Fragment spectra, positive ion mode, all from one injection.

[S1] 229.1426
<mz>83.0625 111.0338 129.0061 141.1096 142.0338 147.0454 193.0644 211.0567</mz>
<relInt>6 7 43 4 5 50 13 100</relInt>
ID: Tentative composition C12H21O4+. This scan alone may not settle the call. Some main peaks are unassigned, so the spectrum may be mixed. Observed at 369 s.

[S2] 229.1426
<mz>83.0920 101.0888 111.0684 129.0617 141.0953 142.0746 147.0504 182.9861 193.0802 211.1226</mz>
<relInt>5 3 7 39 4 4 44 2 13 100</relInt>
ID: Tentative composition C12H21O4+. This scan alone may not settle the call. Some main peaks are unassigned, so the spectrum may be mixed. Observed at 367 s.

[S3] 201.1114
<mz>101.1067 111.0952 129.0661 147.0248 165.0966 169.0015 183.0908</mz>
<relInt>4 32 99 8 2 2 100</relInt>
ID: Tentative composition C10H17O4+. This scan alone may not settle the call. Some main peaks are unassigned, so the spectrum may be mixed. Observed at 366 s.

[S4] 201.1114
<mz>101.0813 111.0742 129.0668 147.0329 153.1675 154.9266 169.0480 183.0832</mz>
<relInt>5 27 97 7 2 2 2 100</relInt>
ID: Tentative composition C10H17O4+. This scan alone may not settle the call. Some main peaks are unassigned, so the spectrum may be mixed. Observed at 367 s.

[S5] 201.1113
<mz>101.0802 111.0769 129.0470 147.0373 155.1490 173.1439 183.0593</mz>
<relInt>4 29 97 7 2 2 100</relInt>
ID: Tentative composition C10H17O4+. This scan alone may not settle the call. Some main peaks are unassigned, so the spectrum may be mixed. Observed at 368 s.

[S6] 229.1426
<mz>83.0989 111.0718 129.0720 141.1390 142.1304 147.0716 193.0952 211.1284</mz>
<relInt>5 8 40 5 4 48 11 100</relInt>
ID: Tentative composition C12H21O4+. This scan alone may not settle the call. Observed at 370 s.

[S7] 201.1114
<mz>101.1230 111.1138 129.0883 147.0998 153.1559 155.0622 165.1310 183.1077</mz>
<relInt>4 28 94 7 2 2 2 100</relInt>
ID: Tentative composition C10H17O4+. This scan alone may not settle the call. Some main peaks are unassigned, so the spectrum may be mixed. Observed at 369 s.

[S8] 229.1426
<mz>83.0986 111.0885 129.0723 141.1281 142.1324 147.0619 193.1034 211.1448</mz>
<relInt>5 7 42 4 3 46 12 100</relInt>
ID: The ion is C12H21O4+. This scan alone may not settle the call. Some main peaks are unassigned, so the spectrum may be mixed. Observed at 368 s.

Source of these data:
Sample origin: Homo sapiens
Acquired on: LTQ Orbitrap Velos (Thermo Scientific)
Sample: material: maternal plasma
Project: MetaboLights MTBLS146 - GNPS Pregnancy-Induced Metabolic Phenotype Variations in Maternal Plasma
